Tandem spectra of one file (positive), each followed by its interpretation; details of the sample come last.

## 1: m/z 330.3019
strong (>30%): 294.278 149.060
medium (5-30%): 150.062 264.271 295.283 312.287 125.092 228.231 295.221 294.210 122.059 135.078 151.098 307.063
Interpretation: Ion formula probably C19H40NO3+. Observed at 300 s.

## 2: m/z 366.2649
strong (>30%): 348.253 [C21H34NO3+ (loss of H2O)] 366.264 [C21H36NO4+ (precursor)] 349.255
medium (5-30%): 210.113 [C11H16NO3+] 134.094 243.102 297.171 323.089 313.180 245.213 258.250 265.150 167.102 212.129 [C11H18NO3+]
Interpretation: Ion formula probably C21H36NO4+. (p = 0.63). Observed at 300 s.

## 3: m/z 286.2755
strong (>30%): 268.263 [C17H34NO+ (loss of H2O)]
medium (5-30%): 269.266 238.254 [C16H32N+ (loss of CH4O2)] 250.254 [C17H32N+ (loss of 2 H2O)]
Interpretation: Tentatively 1-aminoheptadec-3-ene-1,2-diol, CCCCCCCCCCCCCC=CC(O)C(N)O or a related isomer (C17H35NO2, [M+H]+). (p = 0.52). Observed at 303 s.

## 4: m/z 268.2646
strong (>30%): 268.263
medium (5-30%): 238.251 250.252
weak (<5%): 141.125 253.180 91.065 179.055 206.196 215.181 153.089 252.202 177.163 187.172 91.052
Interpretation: Ion formula probably C17H34NO+. Observed at 303 s.

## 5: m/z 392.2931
strong (>30%): 392.290 [C22H38N3O3+ (precursor)] 110.072 [C5H8N3+]
medium (5-30%): 156.077 [C6H10N3O2+] 149.023 [C8H5O3+] 374.270 245.219 [C13H29N2O2+] 346.279 [C21H36N3O+ (loss of CH2O2)] 297.089 147.080 [C10H11O+] 161.073 368.168 141.068 [C11H9+] 355.275 95.061 [C5H7N2+]
Interpretation: C22H38N3O3+; most likely C22H37N3O3 as [M+H]+. No structure assigned. A better scan would help confirm this. (p = 0.71). Observed at 307 s.

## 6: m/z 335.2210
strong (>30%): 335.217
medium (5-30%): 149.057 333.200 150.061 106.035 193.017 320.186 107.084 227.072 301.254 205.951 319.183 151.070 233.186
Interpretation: Ion formula probably C20H31O4+. A better scan would help confirm this. Observed at 313 s.

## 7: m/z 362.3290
strong (>30%): 344.314 [C20H42NO3+ (loss of H2O)] 163.075 326.304 [C20H40NO2+ (loss of 2 H2O)]
medium (5-30%): 345.319 105.035 164.082 308.296 [C20H38NO+ (loss of 3 H2O)] 342.297 315.235 327.345 248.204 163.109 [C11H15O+] 247.234 153.163 [C11H21+]
Interpretation: Ion formula probably C20H44NO4+. This ion alone may not settle the call. (p = 0.61). Observed at 313 s.

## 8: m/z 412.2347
strong (>30%): 177.092 [C11H13O2+]
medium (5-30%): 105.033 [C7H5O+] 119.086 [C9H11+] 178.091 273.173 201.112 [C10H17O4+] 123.042 [C7H7O2+] 135.086 377.196 [C21H29O6+ (loss of H2O + NH3)] 193.125 149.061 161.093 [C11H13O+] 195.100 [C11H15O3+] 203.138
Interpretation: Ion formula probably C21H34NO7+. A better scan would help confirm this. (p = 0.76). Observed at 315 s.

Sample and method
Sample origin: Homo sapiens
Mass spectrometer: maXis
Study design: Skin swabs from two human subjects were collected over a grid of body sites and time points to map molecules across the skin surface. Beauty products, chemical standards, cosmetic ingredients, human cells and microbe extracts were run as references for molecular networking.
Material: skin swab
Dataset: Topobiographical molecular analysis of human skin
